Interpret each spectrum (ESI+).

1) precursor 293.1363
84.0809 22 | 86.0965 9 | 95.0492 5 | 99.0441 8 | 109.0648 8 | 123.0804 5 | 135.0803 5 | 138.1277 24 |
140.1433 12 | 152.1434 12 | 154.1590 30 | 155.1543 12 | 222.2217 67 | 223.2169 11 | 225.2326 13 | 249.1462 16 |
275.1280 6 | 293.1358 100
Neutral losses: CO2 to 249.1462. Low-mass fragments fit 155.1543 C9H19N2+, 140.1433 C9H18N+, 138.1277 C9H16N+, 109.0648 C7H9O+, 99.0441 C5H7O2+, 95.0492 C6H7O+, 86.0965 C5H12N+, 84.0809 C5H10N+. Often a marker: 84.0809 (lysine or pipecolate immonium); isomers are possible. Eluted at 290 s.

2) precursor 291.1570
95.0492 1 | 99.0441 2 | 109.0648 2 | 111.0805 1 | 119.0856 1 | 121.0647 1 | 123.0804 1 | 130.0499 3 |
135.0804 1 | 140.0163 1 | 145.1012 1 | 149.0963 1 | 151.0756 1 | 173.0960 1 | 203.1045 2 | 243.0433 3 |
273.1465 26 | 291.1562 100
Ion C15H24NaO4+, likely [M+Na]+ of C15H24O4; structure open. Eluted at 293 s.
Assigned peaks: 95.0492 C6H7O+ | 99.0441 C5H7O2+ | 109.0648 C7H9O+ | 111.0805 C7H11O+ | 119.0856 C9H11+ | 121.0647 C8H9O+ | 151.0756 C9H11O2+ | 173.0960 C12H13O+ | 203.1045 C11H16NaO2+ | 273.1465 C15H22NaO3+ | 291.1562 precursor

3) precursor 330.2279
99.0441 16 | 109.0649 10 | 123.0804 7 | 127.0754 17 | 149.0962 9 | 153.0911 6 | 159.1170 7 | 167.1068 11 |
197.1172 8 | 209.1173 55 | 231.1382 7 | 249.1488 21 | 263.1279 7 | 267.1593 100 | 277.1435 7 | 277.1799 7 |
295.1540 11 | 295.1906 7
Ion C17H32NO5+, likely [M+NH4]+ of C17H28O5; structure open. A better scan would help confirm this. Eluted at 315 s.
Assigned peaks: 99.0441 C5H7O2+ | 109.0649 C7H9O+ | 127.0754 C7H11O2+ | 153.0911 C9H13O2+ | 159.1170 C12H15+ | 167.1068 C10H15O2+ | 197.1172 C11H17O3+ | 231.1382 C15H19O2+ | 249.1488 C15H21O3+ | 267.1593 C15H23O4+ | 277.1799 C17H25O3+ | 295.1906 C17H27O4+

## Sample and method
Source given for the study: environmental samples
Mass spectrometer: Q Exactive
Preparation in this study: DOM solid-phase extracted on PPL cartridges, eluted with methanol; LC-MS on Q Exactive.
Sample metadata: extract: PPL solid-phase extraction, methanol; material: seawater dissolved organic matter (PPL extract); setting: water depth 12 m
Dataset: DOM - Patagonia Fjord
Tags: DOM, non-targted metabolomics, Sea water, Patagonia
